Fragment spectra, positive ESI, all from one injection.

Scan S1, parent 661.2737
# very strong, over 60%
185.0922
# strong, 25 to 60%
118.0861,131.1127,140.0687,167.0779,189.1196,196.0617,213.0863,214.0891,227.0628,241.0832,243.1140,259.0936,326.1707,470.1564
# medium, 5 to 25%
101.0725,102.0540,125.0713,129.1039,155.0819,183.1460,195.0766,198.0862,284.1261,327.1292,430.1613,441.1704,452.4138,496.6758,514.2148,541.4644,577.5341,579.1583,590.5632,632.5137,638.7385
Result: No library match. No confident formula. By mass alone: 125.0713 C6H9N2O+, 118.0861 C5H12NO2+, 102.0540 C4H8NO2+. Elutes at 3.3 min.

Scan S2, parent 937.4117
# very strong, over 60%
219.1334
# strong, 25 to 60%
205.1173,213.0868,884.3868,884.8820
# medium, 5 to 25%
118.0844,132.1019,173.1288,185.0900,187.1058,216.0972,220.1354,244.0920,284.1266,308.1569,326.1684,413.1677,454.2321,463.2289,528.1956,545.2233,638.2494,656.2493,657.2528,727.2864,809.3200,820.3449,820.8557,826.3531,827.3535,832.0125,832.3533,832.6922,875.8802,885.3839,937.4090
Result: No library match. No confident formula. By mass alone: 132.1019 C6H14NO2+, 118.0844 C5H12NO2+. Elutes at 3.6 min.

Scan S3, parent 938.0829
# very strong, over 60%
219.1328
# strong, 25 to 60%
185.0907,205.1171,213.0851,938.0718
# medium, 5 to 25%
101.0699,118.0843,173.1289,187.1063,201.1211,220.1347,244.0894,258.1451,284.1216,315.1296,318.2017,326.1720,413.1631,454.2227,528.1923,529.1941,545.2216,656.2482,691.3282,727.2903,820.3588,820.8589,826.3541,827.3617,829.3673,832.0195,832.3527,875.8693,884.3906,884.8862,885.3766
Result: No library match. No confident formula. By mass alone: 101.0699 C4H9N2O+. Elutes at 3.6 min.

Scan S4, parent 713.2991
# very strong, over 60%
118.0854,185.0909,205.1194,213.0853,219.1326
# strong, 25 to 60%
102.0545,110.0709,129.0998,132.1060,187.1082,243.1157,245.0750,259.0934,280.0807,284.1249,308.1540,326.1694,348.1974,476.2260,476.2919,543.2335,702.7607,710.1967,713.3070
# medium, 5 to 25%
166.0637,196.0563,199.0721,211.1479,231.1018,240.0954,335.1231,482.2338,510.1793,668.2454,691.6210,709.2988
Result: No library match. No confident formula. By mass alone: 118.0854 C5H12NO2+, 102.0545 C4H8NO2+. Elutes at 3.6 min.

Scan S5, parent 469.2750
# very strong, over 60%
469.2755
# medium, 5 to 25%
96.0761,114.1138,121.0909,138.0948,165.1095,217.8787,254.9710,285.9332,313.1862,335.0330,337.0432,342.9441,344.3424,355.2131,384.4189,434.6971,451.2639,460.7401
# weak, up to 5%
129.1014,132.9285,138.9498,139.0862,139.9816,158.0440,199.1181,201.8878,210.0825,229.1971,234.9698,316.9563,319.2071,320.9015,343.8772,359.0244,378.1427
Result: Ion formula probably C21H37N6O6+. This scan alone may not settle the call. Elutes at 4.8 min.

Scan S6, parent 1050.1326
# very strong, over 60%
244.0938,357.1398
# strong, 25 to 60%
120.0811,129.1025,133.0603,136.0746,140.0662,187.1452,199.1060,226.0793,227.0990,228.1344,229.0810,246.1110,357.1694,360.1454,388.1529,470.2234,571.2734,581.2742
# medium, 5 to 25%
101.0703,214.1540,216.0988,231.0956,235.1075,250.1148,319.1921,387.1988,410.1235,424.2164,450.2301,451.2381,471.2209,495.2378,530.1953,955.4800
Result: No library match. No confident formula. By mass alone: 129.1025 C6H13N2O+, 120.0811 C8H10N+, 101.0703 C4H9N2O+. Elutes at 7.1 min.

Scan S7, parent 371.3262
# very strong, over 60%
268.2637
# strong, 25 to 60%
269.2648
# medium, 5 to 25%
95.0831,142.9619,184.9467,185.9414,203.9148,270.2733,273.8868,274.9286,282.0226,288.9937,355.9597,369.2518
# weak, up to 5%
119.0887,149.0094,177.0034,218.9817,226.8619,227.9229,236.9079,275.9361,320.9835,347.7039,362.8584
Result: Composition C21H43N2O3+; not identified further. This scan alone may not settle the call. Estimated probability 0.94. Elutes at 7.7 min.
Fragment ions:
m/z 268.2637 C17H34NO+

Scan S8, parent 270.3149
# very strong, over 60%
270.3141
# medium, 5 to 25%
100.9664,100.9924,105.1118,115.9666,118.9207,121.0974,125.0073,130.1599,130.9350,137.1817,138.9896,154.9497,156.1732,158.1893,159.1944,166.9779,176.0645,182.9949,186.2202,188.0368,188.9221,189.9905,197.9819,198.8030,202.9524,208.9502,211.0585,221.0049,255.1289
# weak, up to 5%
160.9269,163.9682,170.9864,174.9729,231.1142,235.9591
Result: Composition C18H40N+; not identified further. Possibly formed in the source. Elutes at 8.4 min.

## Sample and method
Sample origin: Mus musculus
MS platform: maXis
Preparation in this study: Aqueous and organic extraction fractions; LC-MS on a Bruker maXis QTOF.
Study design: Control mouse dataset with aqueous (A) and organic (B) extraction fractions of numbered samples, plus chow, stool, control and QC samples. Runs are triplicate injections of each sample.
Extract: aqueous
Study: Mouse dataset
Keywords: Mouse
Repository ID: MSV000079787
